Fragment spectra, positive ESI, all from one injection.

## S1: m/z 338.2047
strong (>30%): 338.2047 [C15H29N3NaO4+ precursor] 70.0654 [C4H8N+] 145.0974 [C6H13N2O2+] 120.0810 [C8H10N+] 86.0965 [C5H12N+] 129.1023 [C6H13N2O+] 84.0809 [C5H10N+] 72.0811 [C4H10N+] 166.0860 [C9H12NO2+] 173.0922 [C7H13N2O3+]
medium (5-30%): 74.0603 [C3H8NO+] 84.0445 [C4H6NO+] 239.1362 [C10H20N2NaO3+ (C5H9NO lost)] 116.0707 [C5H10NO2+] 110.0716 [C5H8N3+] 136.0761 [C8H10NO+] 140.0687 [C5H11NNaO2+] 60.0448 [C2H6NO+] 100.0758 [C5H10NO+] 101.0711 [C4H9N2O+] 241.1155 [C9H18N2NaO4+ (C6H11N lost)] 112.0875 [C5H10N3+] 56.0500 [C3H6N+] 275.8160 220.9678 267.1679 [C12H24N2NaO3+ (C3H5NO lost)] 71.0689 121.0842 158.8078 67.0670 155.0819 [C7H11N2O2+] 77.0497 242.2815 288.1330 205.7571
weak (<5%): 62.8981
Ion formula probably C15H29N3NaO4+. It comes off at 1.8 min.

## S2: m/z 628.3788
strong (>30%): 129.1024 [C6H13N2O+] 86.0965 [C5H12N+] 84.0808 [C5H10N+] 70.0654 [C4H8N+] 173.1286 [C8H17N2O2+] 72.0810 [C4H10N+] 240.1344 [C11H18N3O3+]
medium (5-30%): 116.0708 [C5H10NO2+] 335.2074 222.1238 [C11H16N3O2+] 259.0923 [C10H15N2O6+] 84.0445 [C4H6NO+] 353.2184 201.1239 [C9H17N2O3+] 351.1666 [C16H23N4O5+] 241.0820 [C10H13N2O5+] 195.1131 [C10H15N2O2+] 215.1389 [C10H19N2O3+] 115.0867 [C5H11N2O+] 86.0601 [C4H8NO+] 102.0550 [C4H8NO2+] 243.1339 [C11H19N2O4+] 110.0715 [C5H8N3+] 130.0502 [C5H8NO3+] 197.1037 [C8H13N4O2+] 139.0869 [C7H11N2O+] 296.1718 148.0607 [C5H10NO4+] 270.1806 [C13H24N3O3+] 197.1654 [C11H21N2O+] 112.0870 [C5H10N3+] 74.0603 [C3H8NO+] 172.1077 [C7H14N3O2+] 113.0710 [C5H9N2O+]
weak (<5%): 482.2597 323.1717
Ion formula probably C27H50N9O8+. It comes off at 2.0 min.

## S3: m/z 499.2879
strong (>30%): 70.0654 [C4H8N+] 129.1025 [C6H13N2O+] 86.0965 [C5H12N+] 72.0810 [C4H10N+]
medium (5-30%): 155.0816 [C7H11N2O2+] 116.0708 [C5H10NO2+] 84.0809 [C5H10N+] 110.0714 [C5H8N3+] 84.0445 [C4H6NO+] 187.1082 [C8H15N2O3+] 329.1822 [C14H25N4O5+] 157.0973 [C7H13N2O2+] 214.1189 [C9H16N3O3+] 101.0710 [C4H9N2O+] 212.1031 [C9H14N3O3+] 285.1559 [C12H21N4O4+] 127.0868 [C6H11N2O+] 115.0868 [C5H11N2O+] 197.1288 [C10H17N2O2+] 285.1919 [C13H25N4O3+] 356.2281 130.0502 [C5H8NO3+] 136.0760 [C8H10NO+] 254.1500 [C12H20N3O3+] 120.0810 [C8H10N+] 74.0603 [C3H8NO+] 129.0660 [C5H9N2O2+] 183.1134 [C9H15N2O2+] 102.0551 [C4H8NO2+] 384.2245 [C17H30N5O5+] 183.1496 [C10H19N2O+] 143.1181 [C7H15N2O+] 282.1816 [C14H24N3O3+]
weak (<5%): 86.0601 [C4H8NO+] 130.1060 313.1871 [C14H25N4O4+]
Ion C22H39N6O7+, likely [M+H]+ of C22H38N6O7; structure open. It comes off at 2.2 min.

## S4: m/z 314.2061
strong (>30%): 116.0707 [C5H10NO2+] 72.0811 [C4H10N+] 171.1492 [C9H19N2O+]
medium (5-30%): 70.0654 [C4H8N+] 86.0965 [C5H12N+] 199.1445 [C10H19N2O2+] 84.0809 [C5H10N+] 173.1287 [C8H17N2O2+] 129.1024 [C6H13N2O+]
weak (<5%): 172.1527 117.0741 201.1238
Tentatively Val-Val-Pro, CC(C)C(N)C(=O)NC(C(=O)N1CCCC1C(=O)O)C(C)C or a related isomer (C15H27N3O4, [M+H]+). It comes off at 1.0 min.
Chance of each structure for C15H27N3O4 [M+H]+: Val-Val-Pro, CC(C)C(N)C(=O)NC(C(=O)N1CCCC1C(=O)O)C(C)C 0.61 | other 0.39

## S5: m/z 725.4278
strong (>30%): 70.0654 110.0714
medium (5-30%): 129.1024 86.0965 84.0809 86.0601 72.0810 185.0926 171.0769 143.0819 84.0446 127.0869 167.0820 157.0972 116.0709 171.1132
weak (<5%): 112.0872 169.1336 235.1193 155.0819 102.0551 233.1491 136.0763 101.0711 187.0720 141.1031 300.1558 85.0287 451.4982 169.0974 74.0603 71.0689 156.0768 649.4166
Fragments with one fitting formula: 171.1132 C8H15N2O2+, 171.0769 C7H11N2O3+, 167.0820 C8H11N2O2+, 157.0972 C7H13N2O2+, 143.0819 C6H11N2O2+, 129.1024 C6H13N2O+, 127.0869 C6H11N2O+, 116.0709 C5H10NO2+, 110.0714 C5H8N3+, 86.0965 C5H12N+, 86.0601 C4H8NO+, 84.0809 C5H10N+, 84.0446 C4H6NO+, 72.0810 C4H10N+, 70.0654 C4H8N+. No confident formula. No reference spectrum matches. It comes off at 2.1 min.

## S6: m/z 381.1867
strong (>30%): 219.1339 [C9H19N2O4+] 132.1021 [C6H14NO2+] 243.1339 [C11H19N2O4+] 102.0550 [C4H8NO2+] 173.1286 [C8H17N2O2+] 86.0965 [C5H12N+] 261.1444 [C11H21N2O5+] 197.1288 [C10H17N2O2+] 60.0448 [C2H6NO+] 297.1444 [C14H21N2O5+ (CH8O4 lost)]
medium (5-30%): 201.1237 [C9H17N2O3+] 84.0445 [C4H6NO+] 85.0285 [C4H5O2+] 74.0603 [C3H8NO+] 215.1390 [C10H19N2O3+] 220.1374 244.1375 262.1478 225.1233 70.0654 [C4H8N+] 169.1336 [C9H17N2O+] 133.1055 198.1323 129.1024 [C6H13N2O+] 97.0284 [C5H5O2+] 127.0393 [C6H7O3+] 72.0811 [C4H10N+] 84.0809 [C5H10N+]
weak (<5%): 298.1480 174.1319 69.0338 [C4H5O+] 86.0601 [C4H8NO+] 72.0447 [C3H6NO+] 56.0499 128.1072 210.1125
Ion C15H29N2O9+, likely [M+H]+ of C15H28N2O9; structure open. It comes off at 1.1 min.

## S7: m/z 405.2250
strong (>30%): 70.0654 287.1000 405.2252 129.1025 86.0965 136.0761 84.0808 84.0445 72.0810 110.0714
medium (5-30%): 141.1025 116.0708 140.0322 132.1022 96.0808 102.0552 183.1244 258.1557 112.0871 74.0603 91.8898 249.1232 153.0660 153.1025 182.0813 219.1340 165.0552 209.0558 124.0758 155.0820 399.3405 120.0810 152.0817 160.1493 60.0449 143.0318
Fragments with one fitting formula: 155.0820 C7H11N2O2+, 153.1025 C8H13N2O+, 153.0660 C7H9N2O2+, 152.0817 C7H10N3O+, 141.1025 C7H13N2O+, 136.0761 C8H10NO+, 132.1022 C6H14NO2+, 129.1025 C6H13N2O+, 124.0758 C7H10NO+, 120.0810 C8H10N+, 116.0708 C5H10NO2+, 112.0871 C5H10N3+, 110.0714 C5H8N3+, 102.0552 C4H8NO2+, 96.0808 C6H10N+, 86.0965 C5H12N+, 84.0808 C5H10N+, 84.0445 C4H6NO+, 74.0603 C3H8NO+, 72.0810 C4H10N+, 70.0654 C4H8N+, 60.0449 C2H6NO+. No confident formula. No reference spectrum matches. It comes off at 1.3 min.

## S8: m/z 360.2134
strong (>30%): 86.0965 [C5H12N+] 72.0810 [C4H10N+] 70.0654 [C4H8N+]
medium (5-30%): 84.0809 [C5H10N+] 132.1021 [C6H14NO2+] 129.1025 [C6H13N2O+] 183.1132 [C9H15N2O2+] 201.1237 [C9H17N2O3+] 110.0714 [C5H8N3+] 120.0809 [C8H10N+] 84.0445 [C4H6NO+] 116.0707 [C5H10NO2+] 87.0998 102.0550 [C4H8NO2+]
weak (<5%): 211.1077 [C10H15N2O3+] 229.1189 [C10H17N2O4+] 136.0762 69.0702 138.0917 74.0603 184.1165
Tentatively Glu-Val-Ile, CCC(C)C(NC(=O)C(NC(=O)C(N)CCC(=O)O)C(C)C)C(=O)O or a related isomer (C16H29N3O6, [M+H]+). It comes off at 2.1 min.
Chance of each structure for C16H29N3O6 [M+H]+: Glu-Val-Ile, CCC(C)C(NC(=O)C(NC(=O)C(N)CCC(=O)O)C(C)C)C(=O)O 0.25 | Glu-Val-Leu, CC(C)CC(NC(=O)C(NC(=O)C(N)CCC(=O)O)C(C)C)C(=O)O 0.13 | other 0.62

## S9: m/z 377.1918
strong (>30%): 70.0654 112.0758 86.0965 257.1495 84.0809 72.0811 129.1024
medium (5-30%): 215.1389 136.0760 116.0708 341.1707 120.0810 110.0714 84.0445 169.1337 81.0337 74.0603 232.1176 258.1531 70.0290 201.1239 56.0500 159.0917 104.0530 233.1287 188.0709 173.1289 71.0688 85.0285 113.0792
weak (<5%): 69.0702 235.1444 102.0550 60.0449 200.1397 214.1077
Precursor loses 2 H2O to 341.1707, C6H10O5 to 215.1389. Candidate ion formulas, none certain: C16H29N2O8+ (94% of fragment height). The first would be C16H28N2O8 as [M+H]+. If C16H29N2O8+: fragment formulas: 341.1707 C16H25N2O6+, 257.1495 C12H21N2O4+, 235.1444 C13H19N2O2+, 233.1287 C13H17N2O2+, 232.1176 C10H18NO5+, 215.1389 C10H19N2O3+, 214.1077 C10H16NO4+, 201.1239 C9H17N2O3+, 188.0709 C11H10NO2+, 173.1289 C8H17N2O2+, 169.1337 C9H17N2O+, 159.0917 C10H11N2+, 136.0760 C8H10NO+, 129.1024 C6H13N2O+, 120.0810 C8H10N+, 116.0708 C5H10NO2+, 112.0758 C6H10NO+, 102.0550 C4H8NO2+, 86.0965 C5H12N+, 85.0285 C4H5O2+, 84.0809 C5H10N+, 84.0445 C4H6NO+, 81.0337 C5H5O+, 74.0603 C3H8NO+, 72.0811 C4H10N+, 70.0654 C4H8N+, 70.0290 C3H4NO+, 69.0702 C5H9+, 60.0449 C2H6NO+, 56.0500 C3H6N+. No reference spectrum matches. It comes off at 2.1 min.

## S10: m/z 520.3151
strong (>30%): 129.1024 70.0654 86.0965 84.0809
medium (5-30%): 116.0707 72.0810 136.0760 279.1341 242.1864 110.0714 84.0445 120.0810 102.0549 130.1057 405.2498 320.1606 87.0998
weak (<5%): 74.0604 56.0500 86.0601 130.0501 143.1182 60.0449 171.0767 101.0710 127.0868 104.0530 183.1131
Fragments with one fitting formula: 136.0760 C8H10NO+, 129.1024 C6H13N2O+, 120.0810 C8H10N+, 116.0707 C5H10NO2+, 110.0714 C5H8N3+, 102.0549 C4H8NO2+, 86.0965 C5H12N+, 84.0809 C5H10N+, 84.0445 C4H6NO+, 72.0810 C4H10N+, 70.0654 C4H8N+. No confident formula. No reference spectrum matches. It comes off at 2.2 min.

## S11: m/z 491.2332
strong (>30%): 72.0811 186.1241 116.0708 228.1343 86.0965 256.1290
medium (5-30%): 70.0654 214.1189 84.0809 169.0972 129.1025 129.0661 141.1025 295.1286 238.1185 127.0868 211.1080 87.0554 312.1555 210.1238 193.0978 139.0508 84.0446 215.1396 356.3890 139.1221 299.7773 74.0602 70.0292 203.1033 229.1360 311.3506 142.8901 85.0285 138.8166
Fragments with one fitting formula: 169.0972 C8H13N2O2+, 141.1025 C7H13N2O+, 139.0508 C6H7N2O2+, 129.1025 C6H13N2O+, 129.0661 C5H9N2O2+, 127.0868 C6H11N2O+, 116.0708 C5H10NO2+, 87.0554 C3H7N2O+, 86.0965 C5H12N+, 85.0285 C4H5O2+, 84.0809 C5H10N+, 84.0446 C4H6NO+, 74.0602 C3H8NO+, 72.0811 C4H10N+, 70.0654 C4H8N+, 70.0292 C3H4NO+. No confident formula. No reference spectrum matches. It comes off at 1.4 min.

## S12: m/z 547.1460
strong (>30%): 81.0336 [C5H5O+]
medium (5-30%): 225.0874 [C10H13N2O4+] 127.0506 [C5H7N2O2+] 70.0655 [C4H8N+] 86.0965 [C5H12N+] 84.0809 [C5H10N+] 91.8889 207.0769 [C10H11N2O3+] 129.1025 [C6H13N2O+] 110.0714 [C5H8N3+]
weak (<5%): 459.2633 99.0442 [C5H7O2+] 299.8186 333.1678 399.0780 161.0597 69.0338 [C4H5O+] 80.9464 84.0443 56.0498 55.9543 68.0438 53.9101
[M+H]+ of C20H27N4O12P; best candidate, uncertain: Cc1cn(C2CC(O)C(COP(=O)(O)OC3CC(n4cc(C)c(=O)[nH]c4=O)OC3CO)O2)c(=O)[nH]c1=O. It comes off at 1.7 min.

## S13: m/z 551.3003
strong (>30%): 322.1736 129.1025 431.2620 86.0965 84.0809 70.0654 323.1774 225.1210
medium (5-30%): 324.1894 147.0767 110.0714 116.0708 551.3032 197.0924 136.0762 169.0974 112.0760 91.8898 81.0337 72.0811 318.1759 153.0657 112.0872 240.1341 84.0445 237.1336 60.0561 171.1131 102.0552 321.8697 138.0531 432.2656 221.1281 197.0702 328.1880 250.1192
Fragments with one fitting formula: 171.1131 C8H15N2O2+, 169.0974 C8H13N2O2+, 147.0767 C5H11N2O3+, 136.0762 C8H10NO+, 129.1025 C6H13N2O+, 116.0708 C5H10NO2+, 112.0872 C5H10N3+, 112.0760 C6H10NO+, 110.0714 C5H8N3+, 102.0552 C4H8NO2+, 86.0965 C5H12N+, 84.0809 C5H10N+, 84.0445 C4H6NO+, 81.0337 C5H5O+, 72.0811 C4H10N+, 70.0654 C4H8N+. No confident formula. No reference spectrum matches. It comes off at 1.0 min.

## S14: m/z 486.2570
strong (>30%): 129.1024 [C6H13N2O+] 86.0965 [C5H12N+] 70.0654 [C4H8N+] 84.0808 [C5H10N+] 72.0810 [C4H10N+]
medium (5-30%): 187.1081 [C8H15N2O3+] 116.0708 [C5H10NO2+] 227.0792 [C10H13NO5+•] 244.1291 [C10H18N3O4+] 127.0868 [C6H11N2O+] 148.0607 [C5H10NO4+] 101.0709 [C4H9N2O+] 255.1318 155.0816 [C7H11N2O2+] 110.0716 [C5H8N3+] 143.0817 [C6H11N2O2+] 84.0444 [C4H6NO+] 86.0601 [C4H8NO+] 195.0769 [C9H11N2O3+] 226.1185 [C10H16N3O3+] 147.0768 [C5H11N2O3+] 171.0761 [C7H11N2O3+] 378.2511 [C19H32N5O3+] 240.1337 [C11H18N3O3+] 251.1358 [C8H19N4O5+] 200.1393 [C9H18N3O2+] 405.7854 91.8892 317.0956 225.1230 [C11H17N2O3+] 79.0632 100.1384 61.9995 66.0538 64.8902
weak (<5%): 56.0499 [C3H6N+]
Ion C21H36N5O8+, likely [M+H]+ of C21H35N5O8; structure open. This scan alone may not settle the call. It comes off at 1.1 min.

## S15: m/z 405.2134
strong (>30%): 129.1024 [C6H13N2O+]
medium (5-30%): 84.0809 [C5H10N+] 240.1342 [C11H18N3O3+] 70.0654 [C4H8N+] 86.0965 [C5H12N+] 120.0810 [C8H10N+] 222.1237 [C11H16N3O2+] 405.2131 [C20H29N4O5+ precursor] 72.0810 [C4H10N+] 323.1964 [C17H27N2O4+ (C3H2N2O lost)] 136.0621 84.0445 [C4H6NO+] 130.1059
weak (<5%): 258.1448 [C11H20N3O4+] 110.0713 166.0863
Tentatively Glu-Lys-Phe, NCCCCC(NC(=O)C(N)CCC(=O)O)C(=O)NC(Cc1ccccc1)C(=O)O or a related isomer (C20H30N4O6, [M+H-H2O]+). It comes off at 2.1 min.
Chance of each structure for C20H30N4O6 [M+H-H2O]+: Glu-Lys-Phe, NCCCCC(NC(=O)C(N)CCC(=O)O)C(=O)NC(Cc1ccccc1)C(=O)O 0.18 | other 0.82

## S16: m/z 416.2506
strong (>30%): 86.0965 [C5H12N+] 129.1024 [C6H13N2O+] 72.0810 [C4H10N+] 70.0654 [C4H8N+]
medium (5-30%): 242.1499 [C11H20N3O3+] 185.1288 [C9H17N2O2+] 157.1335 [C8H17N2O+] 157.0971 [C7H13N2O2+] 84.0809 [C5H10N+] 313.2229 [C15H29N4O3+] 229.1545 [C11H21N2O3+] 175.1080 [C7H15N2O3+] 84.0444 [C4H6NO+] 232.1290 [C9H18N3O4+] 341.2184 [C16H29N4O4+ (C2H5NO2 lost)] 120.0809 [C8H10N+] 166.0864 [C9H12NO2+] 130.1058
weak (<5%): 228.1344 [C10H18N3O3+] 136.0761 [C8H10NO+] 116.0708 [C5H10NO2+] 87.0998 148.0606 [C5H10NO4+] 230.1582 243.1533 183.1133 85.0285 102.0550 110.0716 129.0662 74.0603 143.1183
Ion C18H34N5O6+, likely [M+H]+ of C18H33N5O6; structure open. It comes off at 1.8 min.

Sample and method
Organism: Prevotella disiens
MS platform: Q Exactive
Preparation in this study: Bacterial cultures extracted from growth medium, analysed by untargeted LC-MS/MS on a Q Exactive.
Treatment: bile acids added
Time: 72 h
Strain: G000613345 | Prevotella disiens A022
Material: bacterial culture
Data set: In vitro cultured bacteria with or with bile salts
Keywords: Bile acids, Mono-culture
